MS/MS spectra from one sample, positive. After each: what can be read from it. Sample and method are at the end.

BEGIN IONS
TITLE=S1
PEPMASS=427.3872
324.3262 100 C21H42NO+
427.3899 27 C25H51N2O3+ (precursor)
325.3293 22
324.8118 2
END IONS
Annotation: Tentatively carboxymethyl-dimethyl-[3-(octadecanoylamino)propyl]azanium, CCCCCCCCCCCCCCCCCC(=O)NCCC[N+](C)(C)CC(=O)[O-] or a related isomer (C25H50N2O3, [M+H]+). A better scan would help confirm this. It comes off at 6.4 min.
Structure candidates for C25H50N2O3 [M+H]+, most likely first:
- carboxymethyl-dimethyl-[3-(octadecanoylamino)propyl]azanium, CCCCCCCCCCCCCCCCCC(=O)NCCC[N+](C)(C)CC(=O)[O-]: 55%
- CC(C)CCCCCCCCCCCCCCC(=O)NCCC[N+](C)(C)CC(=O)[O-]: 4%
- something else: 41%

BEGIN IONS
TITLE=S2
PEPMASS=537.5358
282.2784 100 C18H36NO+
537.5341 68 C34H69N2O2+ (precursor)
281.2955 26 C18H37N2+
299.3041 23 C18H39N2O+
283.2818 20
300.3086 7
284.2886 2
END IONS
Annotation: Tentatively N-[2-(hexadecanoylamino)ethyl]hexadecanamide, CCCCCCCCCCCCCCCC(=O)NCCNC(=O)CCCCCCCCCCCCCCC or a related isomer (C34H68N2O2, [M+H]+). Class: Fatty Acyls. It comes off at 6.5 min.
Structure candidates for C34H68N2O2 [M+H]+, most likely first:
- N-[2-(hexadecanoylamino)ethyl]hexadecanamide, CCCCCCCCCCCCCCCC(=O)NCCNC(=O)CCCCCCCCCCCCCCC: 40%
- something else: 60%

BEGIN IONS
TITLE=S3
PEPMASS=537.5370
537.5349 100 C34H69N2O2+ (precursor)
282.2785 94 C18H36NO+
299.3046 27 C18H39N2O+
281.2960 25 C18H37N2+
283.2823 19
300.3090 5
310.3060 3
END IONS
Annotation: Tentatively N-[2-(hexadecanoylamino)ethyl]hexadecanamide, CCCCCCCCCCCCCCCC(=O)NCCNC(=O)CCCCCCCCCCCCCCC or a related isomer (C34H68N2O2, [M+H]+). Class: Fatty Acyls. It comes off at 6.6 min.
Structure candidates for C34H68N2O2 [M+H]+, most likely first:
- N-[2-(hexadecanoylamino)ethyl]hexadecanamide, CCCCCCCCCCCCCCCC(=O)NCCNC(=O)CCCCCCCCCCCCCCC: 40%
- something else: 60%

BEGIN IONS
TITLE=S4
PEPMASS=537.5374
282.2777 100 C18H36NO+
537.5330 51 C34H69N2O2+ (precursor)
299.3055 26 C18H39N2O+
281.2943 21 C18H37N2+
283.2808 20
300.3078 5
284.2831 2
END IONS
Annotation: Tentatively N-[2-(hexadecanoylamino)ethyl]hexadecanamide, CCCCCCCCCCCCCCCC(=O)NCCNC(=O)CCCCCCCCCCCCCCC or a related isomer (C34H68N2O2, [M+H]+). Class: Fatty Acyls. It comes off at 6.9 min.
Structure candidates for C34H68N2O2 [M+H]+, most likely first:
- N-[2-(hexadecanoylamino)ethyl]hexadecanamide, CCCCCCCCCCCCCCCC(=O)NCCNC(=O)CCCCCCCCCCCCCCC: 40%
- something else: 60%

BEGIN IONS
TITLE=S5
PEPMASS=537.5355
282.2799 100 C18H36NO+
537.5345 87 C34H69N2O2+ (precursor)
281.2946 25 C18H37N2+
299.3055 22 C18H39N2O+
283.2809 19
300.3060 4
284.2847 2
310.3100 2
END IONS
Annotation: Tentatively N-[2-(hexadecanoylamino)ethyl]hexadecanamide, CCCCCCCCCCCCCCCC(=O)NCCNC(=O)CCCCCCCCCCCCCCC or a related isomer (C34H68N2O2, [M+H]+). Class: Fatty Acyls. It comes off at 7.2 min.
Structure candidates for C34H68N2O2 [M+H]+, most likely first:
- N-[2-(hexadecanoylamino)ethyl]hexadecanamide, CCCCCCCCCCCCCCCC(=O)NCCNC(=O)CCCCCCCCCCCCCCC: 40%
- something else: 60%

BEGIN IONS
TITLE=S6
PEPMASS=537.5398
282.2802 100 C18H36NO+
537.5375 57 C34H69N2O2+ (precursor)
283.2833 17
299.3055 15 C18H39N2O+
281.2965 15 C18H37N2+
300.3105 4
END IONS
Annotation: Tentatively N-[2-(hexadecanoylamino)ethyl]hexadecanamide, CCCCCCCCCCCCCCCC(=O)NCCNC(=O)CCCCCCCCCCCCCCC or a related isomer (C34H68N2O2, [M+H]+). Class: Fatty Acyls. It comes off at 7.3 min.
Structure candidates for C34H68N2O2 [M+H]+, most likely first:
- N-[2-(hexadecanoylamino)ethyl]hexadecanamide, CCCCCCCCCCCCCCCC(=O)NCCNC(=O)CCCCCCCCCCCCCCC: 38%
- something else: 62%

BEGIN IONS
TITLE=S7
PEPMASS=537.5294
282.2790 100 C18H36NO+
537.5345 82 C34H69N2O2+ (precursor)
281.2949 23 C18H37N2+
299.3054 23 C18H39N2O+
283.2824 19
300.3092 5
END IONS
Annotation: Tentatively N-[2-(hexadecanoylamino)ethyl]hexadecanamide, CCCCCCCCCCCCCCCC(=O)NCCNC(=O)CCCCCCCCCCCCCCC or a related isomer (C34H68N2O2, [M+H]+). It comes off at 7.7 min.
Structure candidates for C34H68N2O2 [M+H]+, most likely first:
- N-[2-(hexadecanoylamino)ethyl]hexadecanamide, CCCCCCCCCCCCCCCC(=O)NCCNC(=O)CCCCCCCCCCCCCCC: 40%
- something else: 60%

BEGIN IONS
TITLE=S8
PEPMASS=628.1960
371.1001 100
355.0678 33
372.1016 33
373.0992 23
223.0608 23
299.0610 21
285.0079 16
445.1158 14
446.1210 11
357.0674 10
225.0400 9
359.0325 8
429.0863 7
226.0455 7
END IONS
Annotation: Likely siloxane background ion. It comes off at 8.0 min.

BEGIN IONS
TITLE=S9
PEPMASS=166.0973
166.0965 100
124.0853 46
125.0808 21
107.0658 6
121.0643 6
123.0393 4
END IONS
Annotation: Ion formula probably C8H12N3O+. A better scan would help confirm this. It comes off at 8.0 min.

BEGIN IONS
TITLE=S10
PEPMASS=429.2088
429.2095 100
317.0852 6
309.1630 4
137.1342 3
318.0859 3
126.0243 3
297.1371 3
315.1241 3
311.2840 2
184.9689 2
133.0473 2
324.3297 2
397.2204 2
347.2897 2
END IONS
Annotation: Ion formula probably C20H38NaO4S2+. This ion alone may not settle the call. It comes off at 8.1 min.

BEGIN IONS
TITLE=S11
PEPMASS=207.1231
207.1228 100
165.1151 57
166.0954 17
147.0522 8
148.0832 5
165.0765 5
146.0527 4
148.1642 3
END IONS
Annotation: Composition C10H15N4O+; not identified further. A better scan would help confirm this. It comes off at 8.7 min.

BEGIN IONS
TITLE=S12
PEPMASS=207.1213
207.1235 100 C10H15N4O+ (precursor)
165.1128 33 C8H13N4+ (loss of C2H2O)
124.0882 17
151.0148 9
80.9510 8
164.1173 8 C9H14N3+ (loss of HNCO)
166.0995 6
190.0945 6
160.9813 3
END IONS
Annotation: Likely formula C10H14N4O ([M+H]+, ion C10H15N4O+). It comes off at 8.7 min.

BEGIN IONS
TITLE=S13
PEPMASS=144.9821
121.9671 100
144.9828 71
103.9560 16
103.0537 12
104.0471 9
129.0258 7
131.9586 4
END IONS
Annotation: Likely inorganic or metal-containing ion. It comes off at 9.0 min.

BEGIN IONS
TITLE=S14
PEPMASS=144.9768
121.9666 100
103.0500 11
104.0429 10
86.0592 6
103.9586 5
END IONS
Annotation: Likely inorganic or metal-containing ion. A better scan would help confirm this. It comes off at 9.0 min.

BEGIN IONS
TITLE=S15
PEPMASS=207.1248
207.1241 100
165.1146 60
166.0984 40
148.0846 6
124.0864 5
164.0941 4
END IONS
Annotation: Composition C10H15N4O+; not identified further. It comes off at 9.3 min.

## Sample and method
MS platform: maXis
This injection: run type: blank
Project: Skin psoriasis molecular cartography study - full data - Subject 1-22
